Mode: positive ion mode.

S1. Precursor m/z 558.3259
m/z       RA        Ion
70.064    31.59     C4H8N+
72.080    4.11      C4H10N+
86.095    4.49      C5H12N+
98.059    4.49      C5H8NO+
120.081   4.37
126.054   5.63      C6H8NO2+
129.102   3.14
171.148   6.35      C9H19N2O+
183.149   6.20
199.145   3.18
211.144   4.76
263.139   61.47
264.142   8.03
360.192   100.00    C21H28O5+•
361.196   21.11
439.290   3.54
558.328   9.65      C29H44N5O6+ (precursor)
Annotation: Likely CC(C)C(N)C(=O)NC(C(=O)N1CCCC1C(=O)N1CCCC1C(=O)NC(Cc1ccccc1)C(=O)O)C(C)C or a close isomer (C29H43N5O6, [M+H]+). Likely class: Polypeptides. Eluted at 285 s.
Structure candidates for C29H43N5O6 [M+H]+, most likely first: CC(C)C(N)C(=O)NC(C(=O)N1CCCC1C(=O)N1CCCC1C(=O)NC(Cc1ccccc1)C(=O)O)C(C)C, p=0.78; not listed, p=0.22

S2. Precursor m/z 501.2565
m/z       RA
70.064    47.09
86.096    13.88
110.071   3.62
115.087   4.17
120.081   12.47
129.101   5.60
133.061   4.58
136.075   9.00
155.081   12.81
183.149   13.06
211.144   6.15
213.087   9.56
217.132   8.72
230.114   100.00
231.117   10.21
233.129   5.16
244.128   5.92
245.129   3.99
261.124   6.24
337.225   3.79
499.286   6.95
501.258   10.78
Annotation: Small ions: 155.081 C7H11N2O2+, 136.075 C8H10NO+, 86.096 C5H12N+, 70.064 C4H8N+. Commonly read as 70.064 (proline immonium), though other structures fit. Eluted at 285 s.

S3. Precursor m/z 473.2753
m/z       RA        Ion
70.064    68.21     C4H8N+
71.068    4.39
84.080    4.64      C5H10N+
86.096    25.34     C5H12N+
98.059    9.76      C5H8NO+
110.070   4.48      C5H8N3+
116.070   4.71      C5H10NO2+
120.080   33.35
126.055   6.59      C6H8NO2+
129.102   4.91      C6H13N2O+
169.132   5.20      C9H17N2O+
183.149   13.45
197.129   6.78
211.144   7.81
217.133   32.50     C13H17N2O+
218.138   4.25
229.154   18.24
235.155   4.19      C12H19N4O+
245.130   7.50
263.142   9.89      C19H19O+
279.170   8.87      C15H23N2O3+ loss of C10H14N2O2
473.276   100.00    C25H37N4O5+ (precursor)
Annotation: Tentative composition C25H37N4O5+. This ion alone may not settle the call. Eluted at 285 s.

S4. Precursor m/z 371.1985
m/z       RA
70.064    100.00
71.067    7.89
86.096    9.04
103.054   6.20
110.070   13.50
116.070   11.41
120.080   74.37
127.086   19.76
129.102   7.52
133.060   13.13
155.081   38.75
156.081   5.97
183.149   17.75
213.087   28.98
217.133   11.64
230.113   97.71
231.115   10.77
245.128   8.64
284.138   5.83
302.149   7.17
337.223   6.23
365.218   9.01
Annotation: Small ions: 155.081 C7H11N2O2+, 129.102 C6H13N2O+, 127.086 C6H11N2O+, 116.070 C5H10NO2+, 110.070 C5H8N3+, 103.054 C8H7+, 86.096 C5H12N+. Eluted at 286 s.

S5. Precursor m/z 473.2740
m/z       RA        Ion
70.064    81.10     C4H8N+
71.067    4.69
72.080    4.52      C4H10N+
86.095    24.08     C5H12N+
98.059    12.92     C5H8NO+
110.071   5.12      C5H8N3+
116.070   6.43      C5H10NO2+
120.080   39.53
126.055   6.49
129.102   5.20      C6H13N2O+
169.134   4.86
183.148   20.57
211.143   13.67
217.133   30.44     C13H17N2O+
218.137   5.11
229.155   17.00
231.170   5.19
243.132   5.78      C11H19N2O4+
245.126   7.87
263.140   11.00     C17H17N3+•
279.170   7.82      C15H23N2O3+ loss of C10H14N2O2
473.275   100.00    C25H37N4O5+ (precursor)
Annotation: Tentative composition C25H37N4O5+. This ion alone may not settle the call. Eluted at 286 s.

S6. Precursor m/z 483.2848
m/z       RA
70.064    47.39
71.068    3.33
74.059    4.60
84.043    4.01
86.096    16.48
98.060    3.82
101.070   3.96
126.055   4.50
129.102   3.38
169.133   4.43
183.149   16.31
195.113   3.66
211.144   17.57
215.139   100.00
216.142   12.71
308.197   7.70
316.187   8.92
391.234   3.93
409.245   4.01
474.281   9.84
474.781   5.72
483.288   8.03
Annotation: Small ions: 86.096 C5H12N+, 70.064 C4H8N+. Commonly read as 86.096 (leucine or isoleucine immonium), 70.064 (proline immonium), though other structures fit. Eluted at 287 s.

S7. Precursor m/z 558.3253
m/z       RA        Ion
70.064    30.54     C4H8N+
72.080    5.01      C4H10N+
86.096    3.91
98.060    3.57
120.080   4.54
126.054   4.87      C6H8NO2+
171.149   5.73      C9H19N2O+
183.150   4.79
211.144   4.01
217.134   3.11
263.139   58.69
264.142   7.27
296.196   3.11
360.192   100.00    C21H28O5+•
361.196   19.95
439.292   3.98
558.327   10.52     C29H44N5O6+ (precursor)
Annotation: Likely CC(C)C(N)C(=O)NC(C(=O)N1CCCC1C(=O)N1CCCC1C(=O)NC(Cc1ccccc1)C(=O)O)C(C)C or a close isomer (C29H43N5O6, [M+H]+). Eluted at 288 s.
Structure candidates for C29H43N5O6 [M+H]+, most likely first: CC(C)C(N)C(=O)NC(C(=O)N1CCCC1C(=O)N1CCCC1C(=O)NC(Cc1ccccc1)C(=O)O)C(C)C, p=0.78; not listed, p=0.22

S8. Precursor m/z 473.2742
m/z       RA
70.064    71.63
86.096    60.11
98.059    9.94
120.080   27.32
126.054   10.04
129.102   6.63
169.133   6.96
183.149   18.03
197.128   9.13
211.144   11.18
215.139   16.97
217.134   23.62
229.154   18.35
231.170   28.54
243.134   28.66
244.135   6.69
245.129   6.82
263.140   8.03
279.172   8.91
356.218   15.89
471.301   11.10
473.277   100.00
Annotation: Small ions: 169.133 C9H17N2O+, 129.102 C6H13N2O+, 126.054 C6H8NO2+, 98.059 C5H8NO+, 86.096 C5H12N+, 70.064 C4H8N+. Commonly read as 86.096 (leucine or isoleucine immonium), 70.064 (proline immonium), though other structures fit. Eluted at 288 s.

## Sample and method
Organism or sample type: Burkholderia
Acquired on: impact
Medium: LB
Extract: solid-phase extraction
Strain: Burkholderia multivorans ATCC 17616
Time: 24 h
Project: Burkholderia trimethoprim LB
